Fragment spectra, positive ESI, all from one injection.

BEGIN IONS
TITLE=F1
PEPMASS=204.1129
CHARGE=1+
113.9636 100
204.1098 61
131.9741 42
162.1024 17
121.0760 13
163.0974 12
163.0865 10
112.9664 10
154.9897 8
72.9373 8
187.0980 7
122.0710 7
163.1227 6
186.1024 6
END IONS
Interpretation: Mass differences fit C2H2O to 162.1024. Low-mass fragments fit 163.0974 C8H11N4+, 162.1024 C9H12N3+, 122.0710 C6H8N3+, 121.0760 C7H9N2+. No formula scored well. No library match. tR 11.8 min.

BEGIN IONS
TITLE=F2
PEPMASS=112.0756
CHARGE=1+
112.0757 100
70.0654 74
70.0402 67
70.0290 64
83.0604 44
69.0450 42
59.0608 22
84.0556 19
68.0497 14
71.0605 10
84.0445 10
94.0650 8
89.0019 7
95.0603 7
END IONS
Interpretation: Ion C6H10NO+, likely [M+H]+ of C6H9NO; structure open. tR 11.8 min.

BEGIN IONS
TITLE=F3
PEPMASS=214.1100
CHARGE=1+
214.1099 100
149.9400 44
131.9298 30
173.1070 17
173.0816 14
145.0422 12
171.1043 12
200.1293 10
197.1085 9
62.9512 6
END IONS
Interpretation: Mass differences fit HNCO to 171.1043. Low-mass fragments fit 173.1070 C11H13N2+, 173.0816 C9H9N4+. No formula scored well. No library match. tR 11.8 min.

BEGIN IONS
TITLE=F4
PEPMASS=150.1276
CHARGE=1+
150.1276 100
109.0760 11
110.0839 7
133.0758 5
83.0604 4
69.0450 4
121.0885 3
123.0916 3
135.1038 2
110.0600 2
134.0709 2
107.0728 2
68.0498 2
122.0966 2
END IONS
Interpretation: The ion is C10H16N+. tR 11.8 min.

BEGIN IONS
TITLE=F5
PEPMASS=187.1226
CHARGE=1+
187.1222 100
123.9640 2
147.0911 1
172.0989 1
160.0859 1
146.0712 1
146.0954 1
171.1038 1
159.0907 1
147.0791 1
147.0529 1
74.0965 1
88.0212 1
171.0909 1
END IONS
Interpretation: Ion formula probably C12H15N2+. Another ion of the same compound would help confirm this. tR 11.8 min.

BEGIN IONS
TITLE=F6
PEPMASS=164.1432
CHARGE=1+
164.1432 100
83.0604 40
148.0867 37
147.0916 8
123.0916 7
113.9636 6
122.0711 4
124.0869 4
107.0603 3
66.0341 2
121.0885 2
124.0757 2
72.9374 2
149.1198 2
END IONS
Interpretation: Ion formula probably C11H18N+. tR 11.8 min.

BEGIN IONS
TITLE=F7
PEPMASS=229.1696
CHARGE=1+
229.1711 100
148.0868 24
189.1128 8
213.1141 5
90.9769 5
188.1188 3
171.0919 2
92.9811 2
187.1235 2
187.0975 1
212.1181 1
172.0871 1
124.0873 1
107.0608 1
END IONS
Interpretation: Low-mass fragments fit 171.0919 C11H11N2+. No formula scored well. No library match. tR 11.8 min.

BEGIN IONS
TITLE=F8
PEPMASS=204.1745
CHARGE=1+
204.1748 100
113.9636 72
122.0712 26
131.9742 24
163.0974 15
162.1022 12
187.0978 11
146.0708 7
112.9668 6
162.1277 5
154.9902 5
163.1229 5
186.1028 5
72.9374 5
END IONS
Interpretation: Ion formula probably C14H22N+. A better scan would help confirm this. tR 11.8 min.

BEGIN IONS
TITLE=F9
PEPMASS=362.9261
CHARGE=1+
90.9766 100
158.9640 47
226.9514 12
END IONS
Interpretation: Reads as salt cluster ion (C5H5O10Na6+). (p = 0.94). tR 11.8 min.

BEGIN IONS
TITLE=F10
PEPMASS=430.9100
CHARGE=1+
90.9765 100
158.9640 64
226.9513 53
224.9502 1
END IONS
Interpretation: Likely inorganic or metal-containing ion. (p = 0.80). tR 11.8 min.

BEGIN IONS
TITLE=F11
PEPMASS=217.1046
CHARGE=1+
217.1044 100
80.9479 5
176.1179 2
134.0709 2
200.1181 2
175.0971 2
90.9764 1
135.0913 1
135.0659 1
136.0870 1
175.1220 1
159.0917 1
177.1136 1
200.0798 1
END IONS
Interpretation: Likely inorganic or metal-containing ion. A better scan would help confirm this. (p = 0.78). tR 11.8 min.

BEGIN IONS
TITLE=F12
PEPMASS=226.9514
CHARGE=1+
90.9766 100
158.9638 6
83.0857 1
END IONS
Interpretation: Reads as salt cluster ion (C3HO4F3Na3+). (p = 0.97). tR 11.8 min.

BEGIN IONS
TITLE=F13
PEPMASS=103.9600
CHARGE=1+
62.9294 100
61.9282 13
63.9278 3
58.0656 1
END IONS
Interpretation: Likely inorganic or metal-containing ion. (p = 0.80). tR 11.8 min.

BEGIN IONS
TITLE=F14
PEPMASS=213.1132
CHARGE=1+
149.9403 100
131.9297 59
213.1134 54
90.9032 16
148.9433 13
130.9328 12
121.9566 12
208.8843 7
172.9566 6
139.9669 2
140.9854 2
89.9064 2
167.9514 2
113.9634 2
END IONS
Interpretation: Likely inorganic or metal-containing ion. (p = 0.80). tR 11.8 min.

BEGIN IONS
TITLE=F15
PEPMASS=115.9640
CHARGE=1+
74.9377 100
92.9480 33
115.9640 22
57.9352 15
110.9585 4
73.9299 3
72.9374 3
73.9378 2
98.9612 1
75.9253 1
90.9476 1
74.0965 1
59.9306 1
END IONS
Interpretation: Likely inorganic or metal-containing ion. (p = 0.80). tR 11.9 min.

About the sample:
Source: Rattus
Instrument: Q Exactive
Preparation in this study: Cecum samples analysed by C18 reversed-phase UHPLC on a Thermo Q Exactive, positive polarity LC-MS/MS, 5 uL injection.
Method: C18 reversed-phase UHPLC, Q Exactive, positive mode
Material: cecum
Dataset: SEED - Rat Cecum
Tags: SEED, CMI, rat, cecum
